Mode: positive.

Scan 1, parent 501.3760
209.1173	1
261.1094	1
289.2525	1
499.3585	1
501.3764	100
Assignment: Ion formula probably C26H54NaO7+. Another ion of the same compound would help confirm this. RT = 8.0 min

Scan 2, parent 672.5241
87.0453	13	C4H7O2+
89.0611	72	C4H9O2+
133.0853	100	C6H13O3+
134.0898	17
177.1122	62	C8H17O4+
197.2276	23	C14H29+
241.2504	13	C16H33O+
265.1641	12	C12H25O6+
285.2821	21
337.1045	21
365.1377	13
655.4983	43	C34H71O11+ (loss of NH3)
669.4328	18
672.5256	36	C34H74NO11+ precursor
Assignment: Ion C34H74NO11+, likely [M+NH4]+ of C34H70O11; structure open. Class: Organooxygen compounds. A better scan would help confirm this. Estimated probability 0.84. RT = 8.0 min.
Chance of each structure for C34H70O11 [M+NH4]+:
  40% CCCCCCCCCCCCCCOCCOCCOCCOCCOCCOCCOCCOCCOCCOCCO
  60% none of these

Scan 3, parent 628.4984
85.1028	9	C6H13+
89.0602	55	C4H9O2+
133.0862	100	C6H13O3+
177.1107	42	C8H17O4+
197.2232	9
221.1388	11	C10H21O5+
285.2787	10	C18H37O2+
329.3017	11	C20H41O3+
333.2766	10	C22H37O2+
415.2513	19	C18H39O10+
611.4727	30	C32H67O10+ (loss of NH3)
612.4730	10
625.0353	29
628.5001	13	C32H70NO10+ precursor
Assignment: Ion C32H70NO10+, likely [M+NH4]+ of C32H66O10; structure open. A better scan would help confirm this. Estimated probability 0.74. RT = 8.1 min.
Chance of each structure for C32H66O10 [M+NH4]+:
  35% CCCCCCCCCCCCCCOCCOCCOCCOCCOCCOCCOCCOCCOCCO
  4% CCCCCCCCOCCOCCOCCOCCOCCOCCOCCOCCOCCOCCCCCC
  4% CCCCCCCOCCOCCOCCOCCOCCOCCOCCOCCOCCOCCCCCCC
  57% none of these

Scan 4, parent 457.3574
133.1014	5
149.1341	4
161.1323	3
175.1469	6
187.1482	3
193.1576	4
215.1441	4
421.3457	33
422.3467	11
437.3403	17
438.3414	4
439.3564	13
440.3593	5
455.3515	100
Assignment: Ion formula probably C30H47O3+. The selected precursor is its M+2 isotope peak. Estimated probability 0.74. RT = 8.1 min

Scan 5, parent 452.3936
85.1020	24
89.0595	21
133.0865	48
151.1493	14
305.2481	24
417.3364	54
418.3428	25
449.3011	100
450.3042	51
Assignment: Ion formula probably C24H54NO6+. Some main peaks are unassigned, so the spectrum may be mixed. RT = 8.2 min

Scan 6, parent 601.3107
179.0679	12
259.0332	14
315.0962	37
316.0998	5
443.1778	3	C19H33NaO8P+
471.1744	10	C20H33NaO9P+
499.2425	10
500.2464	2
501.2557	4
527.2379	15	C24H41NaO9P+ (loss of C4H10O)
528.2386	4
545.2489	16	C24H43NaO10P+ (loss of C4H8)
546.2513	4
601.3109	100	C28H51NaO10P+ precursor
Assignment: Ion C28H51NaO10P+, likely [M+Na]+ of C28H51O10P; structure open. Estimated probability 0.85. RT = 8.2 min

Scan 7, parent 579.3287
152.9942	7	C3H6O5P+
162.9783	7	C4H4O5P+
180.9889	48	C4H6O6P+
198.9994	9	C4H8O7P+
216.9884	7	C7H6O6P+
219.0048	9
234.9993	33
237.0508	10	C8H14O6P+
244.9841	18	C8H6O7P+
262.9941	100
263.9974	10
319.0575	14
393.1302	5	C16H26O9P+
449.1928	7	C20H34O9P+
Assignment: Ion formula probably C28H52O10P+. Estimated probability 0.67. RT = 8.3 min

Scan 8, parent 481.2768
109.0677	5
425.2137	14	C20H34NaO8+ (loss of C4H8)
479.2588	7
481.2776	100	C24H42NaO8+ precursor
Assignment: Ion C24H42NaO8+, likely [M+Na]+ of C24H42O8; structure open. Class: Carboxylic acids and derivatives. Another ion of the same compound would help confirm this. Estimated probability 0.89. RT = 8.3 min

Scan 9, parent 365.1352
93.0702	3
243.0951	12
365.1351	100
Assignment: Ion formula probably C20H22NaO5+. A better scan would help confirm this. RT = 8.3 min

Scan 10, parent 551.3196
133.0855	3	C6H13O3+
337.1051	2
393.1841	2	C19H30NaO7+
421.1829	3	C20H30NaO8+
449.2485	8
450.2515	2
451.2659	5
477.2468	11	C24H38NaO8+ (loss of C4H10O)
478.2467	2
495.2542	6	C24H40NaO9+ (loss of C4H8)
496.2565	2
549.2999	7
549.3821	5
551.3192	100	C28H48NaO9+ precursor
Assignment: Ion C28H48NaO9+, likely [M+Na]+ of C28H48O9; structure open. Another ion of the same compound would help confirm this. Estimated probability 0.73. RT = 8.4 min

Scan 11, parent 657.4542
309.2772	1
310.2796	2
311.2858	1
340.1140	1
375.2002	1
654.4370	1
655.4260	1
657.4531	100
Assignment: Ion formula C34H66NaO10+; adduct and structure open. RT = 8.5 min

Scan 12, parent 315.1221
105.0337	40	C7H5O+ benzoyl
106.0362	4
149.0592	100	C9H9O2+ (piece *CCOC(=O)c1ccccc1)
150.0627	11
151.0657	2
Assignment: [M+H]+ of C18H18O5, probably Diethylene glycol dibenzoate, O=C(OCCOCCOC(=O)c1ccccc1)c1ccccc1. A better scan would help confirm this. Estimated probability 0.83. RT = 8.6 min.
Chance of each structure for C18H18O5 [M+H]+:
  83% Diethylene glycol dibenzoate, O=C(OCCOCCOC(=O)c1ccccc1)c1ccccc1
  17% none of these

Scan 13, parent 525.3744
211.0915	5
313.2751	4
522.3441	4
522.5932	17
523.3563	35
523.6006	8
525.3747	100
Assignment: Ion C28H54NaO7+, likely [M+Na]+ of C28H54O7; structure open. RT = 8.6 min

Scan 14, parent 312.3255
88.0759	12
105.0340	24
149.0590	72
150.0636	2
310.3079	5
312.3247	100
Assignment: Ion formula C20H42NO+; adduct and structure open. A better scan would help confirm this. RT = 8.9 min

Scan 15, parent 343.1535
98.9731	3
105.0339	100	C7H5O+
106.0369	11
163.0744	91	C10H11O2+
164.0746	4
341.2653	8
Assignment: Tentatively Di(propylene glycol) dibenzoate, CC(COCC(C)OC(=O)c1ccccc1)OC(=O)c1ccccc1 (C20H22O5, [M+H]+). Estimated probability 0.60. RT = 8.9 min.
Chance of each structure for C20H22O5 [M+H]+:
  60% Di(propylene glycol) dibenzoate, CC(COCC(C)OC(=O)c1ccccc1)OC(=O)c1ccccc1
  11% 2-(2-benzoyloxypropoxy)propyl benzoate, CC(COC(=O)c1ccccc1)OCC(C)OC(=O)c1ccccc1
  10% 3-(3-benzoyloxypropoxy)propyl benzoate, O=C(OCCCOCCCOC(=O)c1ccccc1)c1ccccc1
  9% 2-(1-benzoyloxypropan-2-yloxy)propyl benzoate, CC(COC(=O)c1ccccc1)OC(C)COC(=O)c1ccccc1
  10% none of these

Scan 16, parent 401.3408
81.0690	9	C6H9+
95.0854	12	C7H11+
107.0841	10	C8H11+
147.1171	13	C11H15+
157.0991	15	C12H13+
159.1159	17	C12H15+
163.0750	11	C10H11O2+
173.1308	11	C13H17+
175.1105	15	C12H15O+
291.2693	13	C20H35O+
365.3185	22	C27H41+ (loss of 2 H2O)
383.3304	27	C27H43O+ (loss of H2O)
399.3074	42
401.3416	100	C27H45O2+ precursor
Assignment: Ion C27H45O2+, likely [M+H]+ of C27H44O2; structure open. Estimated probability 0.86. RT = 8.9 min.
Chance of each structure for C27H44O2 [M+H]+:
  44% 7-Oxocholesterol, CC(C)CCCC(C)C1CCC2C3C(=O)C=C4CC(O)CCC4(C)C3CCC12C
  8% CC(C)CCCC(C)C1CCC2C3C=CC45OC4C(O)CCC5(C)C3CCC12C
  6% CC(C)CCCC(C)C1CCC2C3CC=C4CC(O)CCC4(C)C3C(=O)CC12C
  4% CC(C)CCCC(C)C1CCC2C3CC=C4CC(O)CC(=O)C4(C)C3CCC12C
  3% CC(C)CCCC(C)C1CCC2C3CC(=O)C4=CC(O)CCC4(C)C3CCC12C (in silico)
  35% none of these

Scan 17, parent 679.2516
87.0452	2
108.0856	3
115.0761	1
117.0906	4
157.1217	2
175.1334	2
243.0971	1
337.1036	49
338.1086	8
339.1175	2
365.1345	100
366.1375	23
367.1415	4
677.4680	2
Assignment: Ranked ion formulas (unconfirmed): C40H39O10+ (88% of fragment height). RT = 9.0 min

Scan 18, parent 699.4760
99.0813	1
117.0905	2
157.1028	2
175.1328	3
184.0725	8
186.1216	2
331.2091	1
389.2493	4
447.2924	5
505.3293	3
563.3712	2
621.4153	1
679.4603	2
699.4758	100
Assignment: A weak lead: PC 30:4, C38H68NO8P, [M+H]+. The selected precursor is its M+1 isotope peak. Estimated probability 0.52. RT = 9.0 min

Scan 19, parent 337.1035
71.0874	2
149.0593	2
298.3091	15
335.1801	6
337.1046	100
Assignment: Ion formula probably C18H18NaO5+. A better scan would help confirm this. RT = 9.1 min

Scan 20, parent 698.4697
115.0755	3	C6H11O2+
117.0941	4
133.0852	3
184.0734	9
185.1195	2
311.1861	2	C17H27O5+
417.3763	2	C28H49O2+
447.2902	2
621.4150	3
695.4454	2
695.4763	3
695.5348	3
696.4435	2
698.4702	100	C38H69NO8P+ precursor
Assignment: A weak lead: PC 30:4, C38H68NO8P, [M+H]+. A better scan would help confirm this. Estimated probability 0.66. RT = 9.2 min

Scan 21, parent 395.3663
81.0710	23	C6H9+
95.0862	22	C7H11+
105.0704	26	C8H9+
109.1015	19	C8H13+
117.0697	19	C9H9+
131.0856	28	C10H11+
133.1011	46	C10H13+
145.1008	94	C11H13+
147.1163	47	C11H15+
157.1002	22	C12H13+
159.1167	100	C12H15+
161.1316	21	C12H17+
173.1317	23	C13H17+
395.3656	64	C29H47+ precursor
Assignment: Ion formula probably C29H47+. Class: Steroids and steroid derivatives. Estimated probability 0.88. RT = 9.3 min.
Chance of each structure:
  19% Ikshusterol, CCC(CCC(C)C1CCC2C3C(O)C=C4CC(O)CCC4(C)C3CCC12C)C(C)C as [M+H-2H2O]+
  4% Stigmast-4-ene-3,6-diol, CCC(CCC(C)C1CCC2C3CC(O)C4=CC(O)CCC4(C)C3CCC12C)C(C)C as [M+H-2H2O]+
  4% CCC(CCC(C)C1CCC2C3C=CC4=CC=CCC4(C)C3CCC12C)C(C)C as [M+H]+
  73% none of these

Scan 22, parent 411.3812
67.0553	7	C5H7+
81.0712	12	C6H9+
95.0870	8	C7H11+
107.0868	7	C8H11+
109.1007	100	C8H13+
110.1048	7
147.1173	7	C11H15+
159.1150	22	C12H15+
161.1341	11
163.1469	5	C12H19+
173.1297	5
187.1469	5	C14H19+
213.1621	7
395.3642	19
Assignment: Ion C26H51O3+, likely [M+H]+ of C26H50O3; structure open. A better scan would help confirm this. Estimated probability 0.85. RT = 9.3 min

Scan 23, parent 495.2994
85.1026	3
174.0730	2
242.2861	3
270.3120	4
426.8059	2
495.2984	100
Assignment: Ion formula C29H45NaO3P+; adduct and structure open. Another ion of the same compound would help confirm this. RT = 9.3 min

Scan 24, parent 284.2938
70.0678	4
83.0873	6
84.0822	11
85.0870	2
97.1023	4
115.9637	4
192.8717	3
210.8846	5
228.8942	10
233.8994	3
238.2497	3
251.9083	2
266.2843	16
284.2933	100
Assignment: Ion C18H38NO+, likely [M+H]+ of C18H37NO; structure open. RT = 9.3 min

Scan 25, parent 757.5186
117.0914	5	C6H13O2+
175.1322	4	C9H19O3+
184.0729	17
186.1244	2	C11H17NNa+
233.1750	3
331.2070	2
389.2496	4
445.2313	2
447.2903	3
505.3329	5
563.3749	3
621.4152	3
679.4603	2
757.5198	100	C42H75N2NaO6P+ precursor
Assignment: Ion formula probably C42H75N2NaO6P+. Another ion of the same compound would help confirm this. Estimated probability 0.80. RT = 9.4 min

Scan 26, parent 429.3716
81.0715	7	C6H9+
95.0855	12	C7H11+
107.0851	7	C8H11+
109.1020	9	C8H13+
123.1169	7	C9H15+
135.1160	7	C10H15+
147.1171	8	C11H15+
157.1015	8	C12H13+
159.1154	11	C12H15+
175.1117	18	C12H15O+
393.3493	11	C29H45+ (loss of 2 H2O)
411.3607	23	C29H47O+ (loss of H2O)
412.3631	10
429.3714	100	C29H49O2+ precursor
Assignment: Tentatively CCC(CCC(C)C1CCC2C3C(=O)C=C4CC(O)CCC4(C)C3CCC12C)C(C)C or a related isomer (C29H48O2, [M+H]+). Class: Steroids and steroid derivatives. Estimated probability 0.51. RT = 9.4 min.
Chance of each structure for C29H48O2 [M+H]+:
  24% CCC(CCC(C)C1CCC2C3C(=O)C=C4CC(O)CCC4(C)C3CCC12C)C(C)C
  10% 6alpha-hydroxystigmast-4-en-3-one, CCC(CCC(C)C1CCC2C3CC(O)C4=CC(=O)CCC4(C)C3CCC12C)C(C)C
  5% CCC(CCC(C)C1CCC2C3C(C=O)=C4CC(O)CCC4(C)C3CCC12C)C(C)C
  61% none of these

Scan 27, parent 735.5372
87.0448	57	C4H7O2+
99.0809	39	C6H11O+
101.0609	14	C5H9O2+
108.0861	77
115.0754	61	C6H11O2+
117.0911	100	C6H13O2+
137.1067	25
157.1215	42	C9H17O2+
166.1255	23
175.1326	95	C9H19O3+
176.1360	16
184.0721	22	C5H15NO4P+
233.1738	44
425.3129	15
Assignment: Ion formula probably C42H76N2O6P+. A better scan would help confirm this. Estimated probability 0.69. RT = 9.5 min

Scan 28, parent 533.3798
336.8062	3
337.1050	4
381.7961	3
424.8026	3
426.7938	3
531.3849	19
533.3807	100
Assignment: Ion formula probably C30H54NaO6+. Another ion of the same compound would help confirm this. RT = 9.5 min

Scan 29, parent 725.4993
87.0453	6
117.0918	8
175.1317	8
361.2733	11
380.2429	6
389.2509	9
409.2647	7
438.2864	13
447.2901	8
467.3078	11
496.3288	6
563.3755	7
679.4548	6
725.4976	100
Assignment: Mass differences fit C2H6O to 679.4548. By mass alone: 87.0453 C4H7O2+. RT = 9.5 min

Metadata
Species: Homo sapiens
Acquired on: maXis
Preparation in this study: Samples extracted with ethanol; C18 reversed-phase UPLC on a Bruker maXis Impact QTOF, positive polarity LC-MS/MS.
Material: oral cavity swab
Method: C18 RP-UPLC maXis Impact positive mode
Clinical group: healthy late preterm infant
Tags: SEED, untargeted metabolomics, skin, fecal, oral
